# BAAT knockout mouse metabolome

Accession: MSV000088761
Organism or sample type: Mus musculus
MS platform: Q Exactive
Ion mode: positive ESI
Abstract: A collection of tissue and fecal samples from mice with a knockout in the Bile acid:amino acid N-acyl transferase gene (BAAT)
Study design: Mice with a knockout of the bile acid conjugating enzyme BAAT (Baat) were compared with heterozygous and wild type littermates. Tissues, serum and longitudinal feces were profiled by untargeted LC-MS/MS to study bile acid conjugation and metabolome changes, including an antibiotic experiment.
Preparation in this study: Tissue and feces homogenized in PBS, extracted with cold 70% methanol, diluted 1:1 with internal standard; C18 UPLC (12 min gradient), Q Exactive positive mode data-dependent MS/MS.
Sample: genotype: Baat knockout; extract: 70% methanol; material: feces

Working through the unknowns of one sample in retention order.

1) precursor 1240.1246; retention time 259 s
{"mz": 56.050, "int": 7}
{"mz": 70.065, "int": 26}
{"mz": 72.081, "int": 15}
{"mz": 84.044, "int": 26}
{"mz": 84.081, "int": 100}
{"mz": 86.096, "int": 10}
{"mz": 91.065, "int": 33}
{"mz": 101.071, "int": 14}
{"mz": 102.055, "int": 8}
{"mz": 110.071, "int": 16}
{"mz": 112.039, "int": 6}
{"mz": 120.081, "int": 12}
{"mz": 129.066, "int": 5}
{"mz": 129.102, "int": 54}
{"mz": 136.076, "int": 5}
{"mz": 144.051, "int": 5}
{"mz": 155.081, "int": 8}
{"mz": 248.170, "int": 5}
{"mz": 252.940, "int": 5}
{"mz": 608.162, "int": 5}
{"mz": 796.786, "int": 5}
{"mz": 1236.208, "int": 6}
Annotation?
Low-mass fragments fit 155.081 C7H11N2O2+, 112.039 C5H6NO2+, 110.071 C5H8N3+, 102.055 C4H8NO2+, 101.071 C4H9N2O+, 86.096 C5H12N+, 84.081 C5H10N+, 84.044 C4H6NO+, 72.081 C4H10N+, 70.065 C4H8N+, 56.050 C3H6N+. Commonly read as 110.071 (histidine immonium), 84.081 (lysine or pipecolate immonium), 84.044 (glutamate or glutamine fragment), though other structures fit.

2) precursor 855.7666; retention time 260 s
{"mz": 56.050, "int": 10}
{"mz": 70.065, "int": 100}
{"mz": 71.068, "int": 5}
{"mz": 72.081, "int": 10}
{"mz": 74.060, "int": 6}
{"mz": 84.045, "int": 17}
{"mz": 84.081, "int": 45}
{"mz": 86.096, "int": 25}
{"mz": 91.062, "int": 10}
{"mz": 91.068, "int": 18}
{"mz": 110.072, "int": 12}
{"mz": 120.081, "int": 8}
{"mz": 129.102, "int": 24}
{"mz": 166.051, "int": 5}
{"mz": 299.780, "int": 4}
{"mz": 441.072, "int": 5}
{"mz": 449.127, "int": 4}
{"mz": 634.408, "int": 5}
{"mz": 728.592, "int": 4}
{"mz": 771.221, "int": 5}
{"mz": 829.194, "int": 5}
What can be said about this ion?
Low-mass fragments fit 110.072 C5H8N3+, 86.096 C5H12N+, 84.081 C5H10N+, 84.045 C4H6NO+, 74.060 C3H8NO+, 72.081 C4H10N+, 70.065 C4H8N+, 56.050 C3H6N+. Commonly read as 86.096 (leucine or isoleucine immonium), 84.081 (lysine or pipecolate immonium), 84.045 (glutamate or glutamine fragment), though other structures fit.

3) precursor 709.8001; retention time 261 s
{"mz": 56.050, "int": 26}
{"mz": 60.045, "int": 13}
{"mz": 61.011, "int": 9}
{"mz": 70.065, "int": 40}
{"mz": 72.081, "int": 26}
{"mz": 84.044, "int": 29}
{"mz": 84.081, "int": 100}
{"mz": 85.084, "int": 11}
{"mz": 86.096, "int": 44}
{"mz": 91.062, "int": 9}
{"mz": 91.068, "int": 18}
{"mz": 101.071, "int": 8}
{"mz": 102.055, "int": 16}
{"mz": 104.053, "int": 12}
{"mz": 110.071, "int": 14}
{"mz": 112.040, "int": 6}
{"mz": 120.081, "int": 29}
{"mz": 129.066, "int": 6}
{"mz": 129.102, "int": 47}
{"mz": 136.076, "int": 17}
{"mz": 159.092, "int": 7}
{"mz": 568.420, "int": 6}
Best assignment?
Low-mass fragments fit 159.092 C10H11N2+, 136.076 C8H10NO+, 129.066 C5H9N2O2+, 110.071 C5H8N3+, 102.055 C4H8NO2+, 101.071 C4H9N2O+, 86.096 C5H12N+, 84.081 C5H10N+, 84.044 C4H6NO+, 72.081 C4H10N+, 70.065 C4H8N+, 60.045 C2H6NO+, 56.050 C3H6N+. Commonly read as 136.076 (tyrosine immonium), 86.096 (leucine or isoleucine immonium), 84.081 (lysine or pipecolate immonium), though other structures fit.

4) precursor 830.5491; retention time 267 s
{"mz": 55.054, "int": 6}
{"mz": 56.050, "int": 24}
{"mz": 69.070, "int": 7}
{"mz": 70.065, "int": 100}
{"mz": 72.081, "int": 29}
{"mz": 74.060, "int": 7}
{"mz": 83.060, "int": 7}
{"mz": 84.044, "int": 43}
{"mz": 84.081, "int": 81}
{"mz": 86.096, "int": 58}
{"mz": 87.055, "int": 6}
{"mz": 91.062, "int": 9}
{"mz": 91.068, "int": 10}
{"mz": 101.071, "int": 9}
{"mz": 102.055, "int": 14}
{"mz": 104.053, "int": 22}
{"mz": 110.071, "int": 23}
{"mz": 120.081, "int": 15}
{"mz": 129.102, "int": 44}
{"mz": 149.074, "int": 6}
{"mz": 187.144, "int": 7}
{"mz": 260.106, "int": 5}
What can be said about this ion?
Low-mass fragments fit 110.071 C5H8N3+, 102.055 C4H8NO2+, 101.071 C4H9N2O+, 87.055 C3H7N2O+, 86.096 C5H12N+, 84.081 C5H10N+, 84.044 C4H6NO+, 83.060 C4H7N2+, 74.060 C3H8NO+, 72.081 C4H10N+, 70.065 C4H8N+, 69.070 C5H9+, 56.050 C3H6N+, 55.054 C4H7+. Commonly read as 110.071 (histidine immonium), 86.096 (leucine or isoleucine immonium), 84.081 (lysine or pipecolate immonium), though other structures fit.

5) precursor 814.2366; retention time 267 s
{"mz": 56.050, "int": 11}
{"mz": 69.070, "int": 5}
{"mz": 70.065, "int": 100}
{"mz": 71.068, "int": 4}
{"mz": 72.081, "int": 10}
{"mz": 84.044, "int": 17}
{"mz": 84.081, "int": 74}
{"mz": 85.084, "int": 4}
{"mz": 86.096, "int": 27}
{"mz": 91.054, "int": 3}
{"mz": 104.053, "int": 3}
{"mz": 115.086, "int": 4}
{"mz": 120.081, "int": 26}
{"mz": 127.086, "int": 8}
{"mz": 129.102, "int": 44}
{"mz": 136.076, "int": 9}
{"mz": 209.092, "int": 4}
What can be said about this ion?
Low-mass fragments fit 136.076 C8H10NO+, 127.086 C6H11N2O+, 86.096 C5H12N+, 84.081 C5H10N+, 84.044 C4H6NO+, 72.081 C4H10N+, 70.065 C4H8N+, 56.050 C3H6N+. Commonly read as 86.096 (leucine or isoleucine immonium), 84.081 (lysine or pipecolate immonium), 84.044 (glutamate or glutamine fragment), though other structures fit.

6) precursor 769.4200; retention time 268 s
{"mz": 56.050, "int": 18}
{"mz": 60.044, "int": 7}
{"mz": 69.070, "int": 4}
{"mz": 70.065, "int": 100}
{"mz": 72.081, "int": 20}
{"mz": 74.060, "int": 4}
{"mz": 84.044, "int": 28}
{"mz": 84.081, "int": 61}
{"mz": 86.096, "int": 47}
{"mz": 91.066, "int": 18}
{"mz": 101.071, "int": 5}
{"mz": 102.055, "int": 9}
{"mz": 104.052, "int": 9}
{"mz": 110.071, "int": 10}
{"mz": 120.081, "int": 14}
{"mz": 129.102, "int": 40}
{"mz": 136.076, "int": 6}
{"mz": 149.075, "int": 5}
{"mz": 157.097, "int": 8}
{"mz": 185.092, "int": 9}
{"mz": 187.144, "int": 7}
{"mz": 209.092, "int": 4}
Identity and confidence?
Low-mass fragments fit 157.097 C7H13N2O2+, 136.076 C8H10NO+, 110.071 C5H8N3+, 102.055 C4H8NO2+, 86.096 C5H12N+, 84.081 C5H10N+, 84.044 C4H6NO+, 72.081 C4H10N+, 70.065 C4H8N+, 60.044 C2H6NO+, 56.050 C3H6N+. Commonly read as 86.096 (leucine or isoleucine immonium), 84.081 (lysine or pipecolate immonium), 84.044 (glutamate or glutamine fragment), though other structures fit.

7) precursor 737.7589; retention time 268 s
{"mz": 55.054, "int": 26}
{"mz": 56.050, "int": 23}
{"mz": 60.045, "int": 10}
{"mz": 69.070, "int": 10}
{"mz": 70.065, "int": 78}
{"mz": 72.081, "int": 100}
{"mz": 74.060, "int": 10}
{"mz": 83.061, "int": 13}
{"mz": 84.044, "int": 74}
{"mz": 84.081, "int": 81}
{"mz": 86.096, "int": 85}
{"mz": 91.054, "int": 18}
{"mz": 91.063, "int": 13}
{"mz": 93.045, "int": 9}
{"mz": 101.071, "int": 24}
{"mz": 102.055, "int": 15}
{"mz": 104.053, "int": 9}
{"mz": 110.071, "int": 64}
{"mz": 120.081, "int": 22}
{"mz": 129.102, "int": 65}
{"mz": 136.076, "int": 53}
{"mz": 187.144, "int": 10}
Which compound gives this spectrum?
Ranked ion formulas (unconfirmed): C46H97N4O2+, score 0.09. Low-mass fragments fit 136.076 C8H10NO+, 110.071 C5H8N3+, 102.055 C4H8NO2+, 101.071 C4H9N2O+, 93.045 C5H5N2+, 91.054 C7H7+, 86.096 C5H12N+, 84.081 C5H10N+, 84.044 C4H6NO+, 83.061 C4H7N2+, 74.060 C3H8NO+, 72.081 C4H10N+, 70.065 C4H8N+, 69.070 C5H9+, 60.045 C2H6NO+, 56.050 C3H6N+, 55.054 C4H7+. Commonly read as 136.076 (tyrosine immonium), 110.071 (histidine immonium), 91.054 (benzyl or tropylium), though other structures fit.

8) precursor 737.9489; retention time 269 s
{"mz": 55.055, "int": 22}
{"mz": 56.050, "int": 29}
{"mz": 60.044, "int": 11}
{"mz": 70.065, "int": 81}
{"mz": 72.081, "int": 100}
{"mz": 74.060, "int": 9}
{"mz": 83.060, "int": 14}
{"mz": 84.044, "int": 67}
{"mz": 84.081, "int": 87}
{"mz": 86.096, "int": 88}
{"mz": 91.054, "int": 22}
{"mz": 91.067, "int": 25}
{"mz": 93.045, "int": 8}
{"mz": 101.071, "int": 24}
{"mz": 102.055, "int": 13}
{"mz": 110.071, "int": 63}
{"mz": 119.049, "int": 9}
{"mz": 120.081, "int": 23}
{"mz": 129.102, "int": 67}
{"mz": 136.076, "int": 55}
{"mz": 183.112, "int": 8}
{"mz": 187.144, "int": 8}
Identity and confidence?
Low-mass fragments fit 136.076 C8H10NO+, 110.071 C5H8N3+, 102.055 C4H8NO2+, 101.071 C4H9N2O+, 93.045 C5H5N2+, 91.054 C7H7+, 86.096 C5H12N+, 84.081 C5H10N+, 84.044 C4H6NO+, 83.060 C4H7N2+, 74.060 C3H8NO+, 72.081 C4H10N+, 70.065 C4H8N+, 60.044 C2H6NO+, 56.050 C3H6N+, 55.055 C4H7+. Commonly read as 136.076 (tyrosine immonium), 110.071 (histidine immonium), 91.054 (benzyl or tropylium), though other structures fit.
